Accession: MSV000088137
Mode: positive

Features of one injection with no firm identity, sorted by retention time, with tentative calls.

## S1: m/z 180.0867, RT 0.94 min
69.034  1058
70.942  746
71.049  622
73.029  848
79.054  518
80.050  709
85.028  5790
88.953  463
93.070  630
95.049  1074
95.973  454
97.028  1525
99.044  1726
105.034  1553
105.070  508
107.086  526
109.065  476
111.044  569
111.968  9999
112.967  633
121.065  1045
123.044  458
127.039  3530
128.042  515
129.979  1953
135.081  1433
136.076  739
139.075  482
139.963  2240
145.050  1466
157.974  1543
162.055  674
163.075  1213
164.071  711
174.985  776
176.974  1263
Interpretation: C6H14NO5+; most likely C6H10O5 as [M+NH4]+. No structure assigned. Much of the strong signal is not assigned to this ion.

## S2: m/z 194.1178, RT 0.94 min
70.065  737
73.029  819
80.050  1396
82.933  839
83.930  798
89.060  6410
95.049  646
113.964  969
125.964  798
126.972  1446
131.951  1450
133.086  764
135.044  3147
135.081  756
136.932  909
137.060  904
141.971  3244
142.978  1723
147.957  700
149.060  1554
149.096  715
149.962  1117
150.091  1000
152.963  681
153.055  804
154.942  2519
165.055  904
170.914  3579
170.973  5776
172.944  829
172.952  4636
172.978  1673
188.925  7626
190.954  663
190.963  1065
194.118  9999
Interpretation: Composition C11H16NO2+; not identified further. A better scan would help confirm this. Much of the strong signal is not assigned to this ion.

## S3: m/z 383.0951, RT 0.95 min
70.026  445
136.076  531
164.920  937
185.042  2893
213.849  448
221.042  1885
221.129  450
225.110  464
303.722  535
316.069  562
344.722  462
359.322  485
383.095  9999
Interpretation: C15H20NaO10+; most likely C15H20O10 as [M+Na]+. No structure assigned.

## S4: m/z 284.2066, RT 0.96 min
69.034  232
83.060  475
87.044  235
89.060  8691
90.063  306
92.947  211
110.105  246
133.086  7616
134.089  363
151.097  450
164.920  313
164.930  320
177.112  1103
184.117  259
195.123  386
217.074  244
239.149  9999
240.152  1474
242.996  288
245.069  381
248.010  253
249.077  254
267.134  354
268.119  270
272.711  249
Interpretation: [M+NH4]+ of C12H26O6; best candidate, uncertain: 3,6,9,12,15-Pentaoxaheptadecan-1-ol, CCOCCOCCOCCOCCOCCO. (p = 0.54).
Assigned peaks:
239.149 = C10H23O6+ loss of C2H7N
151.097 = C6H15O4+
133.086 = C6H13O3+
89.060 = C4H9O2+
Chance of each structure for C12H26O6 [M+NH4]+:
3,6,9,12,15-Pentaoxaheptadecan-1-ol, CCOCCOCCOCCOCCOCCO, p=0.54
none of these, p=0.46

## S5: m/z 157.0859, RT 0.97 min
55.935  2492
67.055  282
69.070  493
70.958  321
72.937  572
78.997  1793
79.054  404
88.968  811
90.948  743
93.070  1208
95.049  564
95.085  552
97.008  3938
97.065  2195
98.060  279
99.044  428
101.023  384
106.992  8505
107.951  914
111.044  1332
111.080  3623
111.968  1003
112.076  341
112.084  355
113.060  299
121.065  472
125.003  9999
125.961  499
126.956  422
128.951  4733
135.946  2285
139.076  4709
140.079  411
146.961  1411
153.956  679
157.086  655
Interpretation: C8H13O3+; most likely C8H12O3 as [M+H]+. No structure assigned. Much of the strong signal is not assigned to this ion.

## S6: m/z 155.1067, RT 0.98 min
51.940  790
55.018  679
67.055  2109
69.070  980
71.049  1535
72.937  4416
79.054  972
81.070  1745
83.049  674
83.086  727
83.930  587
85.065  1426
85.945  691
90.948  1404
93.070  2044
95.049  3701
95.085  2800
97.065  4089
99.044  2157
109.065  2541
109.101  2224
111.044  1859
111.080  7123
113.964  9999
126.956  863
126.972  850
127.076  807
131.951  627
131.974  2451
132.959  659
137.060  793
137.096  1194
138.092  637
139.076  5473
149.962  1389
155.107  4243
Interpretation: C9H15O2+; most likely C9H14O2 as [M+H]+. No structure assigned. (p = 0.96).
Assigned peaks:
155.107 = C9H15O2+ precursor
139.076 = C8H11O2+ loss of CH4
137.096 = C9H13O+ loss of H2O
127.076 = C7H11O2+ loss of C2H4
111.080 = C7H11O+ loss of C2H4O
111.044 = C6H7O2+ loss of C3H8
109.101 = C8H13+ loss of CH2O2
109.065 = C7H9O+ loss of C2H6O
99.044 = C5H7O2+ loss of C4H8
97.065 = C6H9O+ loss of C3H6O
95.085 = C7H11+ loss of C2H4O2
95.049 = C6H7O+ loss of C3H8O
93.070 = C7H9+ loss of C2H6O2
85.065 = C5H9O+ loss of C4H6O
83.086 = C6H11+ loss of C3H4O2
83.049 = C5H7O+ loss of C4H8O
81.070 = C6H9+ loss of C3H6O2
79.054 = C6H7+ loss of C3H8O2
71.049 = C4H7O+ loss of C5H8O
69.070 = C5H9+ loss of C4H6O2
67.055 = C5H7+ loss of C4H8O2
55.018 = C3H3O+

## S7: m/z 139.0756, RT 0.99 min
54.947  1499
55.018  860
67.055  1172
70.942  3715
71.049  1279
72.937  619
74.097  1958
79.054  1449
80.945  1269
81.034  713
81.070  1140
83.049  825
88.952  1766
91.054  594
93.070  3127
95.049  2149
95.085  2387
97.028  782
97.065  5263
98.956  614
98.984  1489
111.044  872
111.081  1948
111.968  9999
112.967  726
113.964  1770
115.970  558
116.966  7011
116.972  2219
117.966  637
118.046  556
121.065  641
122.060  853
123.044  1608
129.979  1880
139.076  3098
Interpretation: Tentative composition C8H11O2+. Another ion of the same compound would help confirm this. Much of the strong signal is not assigned to this ion.

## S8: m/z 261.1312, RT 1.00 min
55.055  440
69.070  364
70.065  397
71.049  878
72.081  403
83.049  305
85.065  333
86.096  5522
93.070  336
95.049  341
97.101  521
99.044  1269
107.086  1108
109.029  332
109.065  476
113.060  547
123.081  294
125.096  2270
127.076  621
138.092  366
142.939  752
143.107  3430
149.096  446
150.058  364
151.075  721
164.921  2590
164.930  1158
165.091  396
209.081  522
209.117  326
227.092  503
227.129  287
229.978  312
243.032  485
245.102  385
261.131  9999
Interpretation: Fragments with one fitting formula: 149.096 C10H13O+, 125.096 C8H13O+, 123.081 C8H11O+, 109.065 C7H9O+, 107.086 C8H11+, 97.101 C7H13+, 95.049 C6H7O+, 93.070 C7H9+, 86.096 C5H12N+, 85.065 C5H9O+, 83.049 C5H7O+, 72.081 C4H10N+, 71.049 C4H7O+, 70.065 C4H8N+, 69.070 C5H9+, 55.055 C4H7+. Possible markers: 86.096 (leucine or isoleucine immonium).

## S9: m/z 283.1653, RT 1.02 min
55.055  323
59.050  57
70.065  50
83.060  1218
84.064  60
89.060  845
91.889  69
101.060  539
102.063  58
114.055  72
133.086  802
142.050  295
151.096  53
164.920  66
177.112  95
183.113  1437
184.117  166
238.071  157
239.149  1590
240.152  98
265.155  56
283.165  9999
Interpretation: Tentative composition C14H23N2O4+. Another ion of the same compound would help confirm this. (p = 0.74).
Assigned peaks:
283.165 = C14H23N2O4+ precursor
183.113 = C9H15N2O2+
142.050 = C6H8NO3+
114.055 = C5H8NO2+
101.060 = C5H9O2+
83.060 = C4H7N2+
55.055 = C4H7+

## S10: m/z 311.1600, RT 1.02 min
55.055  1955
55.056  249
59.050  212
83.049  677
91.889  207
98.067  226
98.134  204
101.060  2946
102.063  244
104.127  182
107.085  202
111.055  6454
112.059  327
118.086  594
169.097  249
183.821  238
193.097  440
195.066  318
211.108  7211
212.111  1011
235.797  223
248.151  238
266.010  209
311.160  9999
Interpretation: Tentative composition C15H23N2O5+. A better scan would help confirm this. (p = 0.72).
Assigned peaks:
311.160 = C15H23N2O5+ precursor
211.108 = C10H15N2O3+
195.066 = C10H11O4+
193.097 = C10H13N2O2+
118.086 = C5H12NO2+
111.055 = C5H7N2O+
101.060 = C5H9O2+
83.049 = C5H7O+
55.055 = C4H7+

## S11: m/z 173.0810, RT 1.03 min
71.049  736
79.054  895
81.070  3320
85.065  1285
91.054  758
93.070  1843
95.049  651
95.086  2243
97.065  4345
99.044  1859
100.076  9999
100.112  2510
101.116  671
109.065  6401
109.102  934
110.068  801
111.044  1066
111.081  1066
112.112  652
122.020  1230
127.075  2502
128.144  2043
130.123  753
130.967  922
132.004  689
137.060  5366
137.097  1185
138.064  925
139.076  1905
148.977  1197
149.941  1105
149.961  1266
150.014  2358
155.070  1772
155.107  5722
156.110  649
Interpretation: C8H13O4+; most likely C8H12O4 as [M+H]+. No structure assigned. (p = 0.80).
Assigned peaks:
155.070 = C8H11O3+ loss of H2O
137.060 = C8H9O2+ loss of 2 H2O
127.075 = C7H11O2+ loss of CH2O2
111.081 = C7H11O+ loss of CH2O3
111.044 = C6H7O2+ loss of C2H6O2
109.065 = C7H9O+ loss of CH2O2 + H2O
99.044 = C5H7O2+ loss of C3H6O2
97.065 = C6H9O+ loss of C2H4O3
95.086 = C7H11+ loss of CH2O4
95.049 = C6H7O+ loss of C2H6O3
93.070 = C7H9+ loss of CH4O4
91.054 = C7H7+ loss of CH6O4
85.065 = C5H9O+ loss of C3H4O3
81.070 = C6H9+ loss of C2H4O4
79.054 = C6H7+ loss of C2H6O4
71.049 = C4H7O+

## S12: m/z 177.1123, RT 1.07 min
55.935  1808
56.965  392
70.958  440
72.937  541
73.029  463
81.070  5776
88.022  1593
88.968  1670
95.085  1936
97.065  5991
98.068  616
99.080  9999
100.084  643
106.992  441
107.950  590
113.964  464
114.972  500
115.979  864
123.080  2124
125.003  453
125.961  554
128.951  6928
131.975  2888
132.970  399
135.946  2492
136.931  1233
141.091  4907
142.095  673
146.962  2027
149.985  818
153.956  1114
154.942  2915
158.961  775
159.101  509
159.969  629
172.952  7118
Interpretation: C8H17O4+; most likely C8H16O4 as [M+H]+. No structure assigned. Much of the strong signal is not assigned to this ion.

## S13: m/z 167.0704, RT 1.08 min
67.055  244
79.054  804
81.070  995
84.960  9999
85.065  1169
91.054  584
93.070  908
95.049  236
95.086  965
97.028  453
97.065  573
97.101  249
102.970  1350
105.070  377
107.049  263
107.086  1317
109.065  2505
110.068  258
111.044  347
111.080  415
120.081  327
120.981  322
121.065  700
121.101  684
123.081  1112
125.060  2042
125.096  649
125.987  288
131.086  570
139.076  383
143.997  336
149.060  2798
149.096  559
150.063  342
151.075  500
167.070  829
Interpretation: C9H11O3+; most likely C9H10O3 as [M+H]+. No structure assigned. Much of the strong signal is not assigned to this ion.

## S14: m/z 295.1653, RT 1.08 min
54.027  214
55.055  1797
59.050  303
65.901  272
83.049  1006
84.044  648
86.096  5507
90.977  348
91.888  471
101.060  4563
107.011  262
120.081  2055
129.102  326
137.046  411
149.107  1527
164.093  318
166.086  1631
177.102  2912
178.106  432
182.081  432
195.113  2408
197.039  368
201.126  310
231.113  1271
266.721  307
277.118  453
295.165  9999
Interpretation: Likely Ile-Tyr, CCC(C)C(N)C(=O)NC(Cc1ccc(O)cc1)C(=O)O or a close isomer (C15H22N2O4, [M+H]+). Class: Carboxylic acids and derivatives. A better scan would help confirm this. (p = 0.70).
Assigned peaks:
295.165 = C15H23N2O4+ precursor
231.113 = C13H15N2O2+ loss of C2H8O2
195.113 = C10H15N2O2+
182.081 = C9H12NO3+
177.102 = C10H13N2O+
166.086 = C9H12NO2+
149.107 = C9H13N2+
129.102 = C6H13N2O+
120.081 = C8H10N+
101.060 = C5H9O2+
86.096 = C5H12N+
84.044 = C4H6NO+
83.049 = C5H7O+
59.050 = C3H7O+
55.055 = C4H7+
Chance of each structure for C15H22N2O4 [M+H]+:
H-Leu-Tyr-OH, CC(C)CC(N)C(=O)NC(Cc1ccc(O)cc1)C(=O)O, p=0.15
Ile-Tyr, CCC(C)C(N)C(=O)NC(Cc1ccc(O)cc1)C(=O)O, p=0.09
none of these, p=0.76

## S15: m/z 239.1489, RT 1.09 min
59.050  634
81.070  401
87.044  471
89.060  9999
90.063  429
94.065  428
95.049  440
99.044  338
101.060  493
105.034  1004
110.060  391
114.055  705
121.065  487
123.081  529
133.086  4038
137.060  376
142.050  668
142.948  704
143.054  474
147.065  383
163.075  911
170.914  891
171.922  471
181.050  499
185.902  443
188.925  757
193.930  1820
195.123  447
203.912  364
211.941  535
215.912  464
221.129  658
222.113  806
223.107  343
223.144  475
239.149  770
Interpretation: Tentatively pentaethylene glycol, OCCOCCOCCOCCOCCO or a related isomer (C10H22O6, [M+H]+). (p = 0.58).
Assigned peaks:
239.149 = C10H23O6+ precursor
195.123 = C8H19O5+ loss of C2H4O
133.086 = C6H13O3+
123.081 = C8H11O+
121.065 = C8H9O+
105.034 = C7H5O+
101.060 = C5H9O2+
95.049 = C6H7O+
89.060 = C4H9O2+
87.044 = C4H7O2+
81.070 = C6H9+
59.050 = C3H7O+
Chance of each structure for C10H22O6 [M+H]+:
pentaethylene glycol, OCCOCCOCCOCCOCCO, p=0.43
none of these, p=0.57
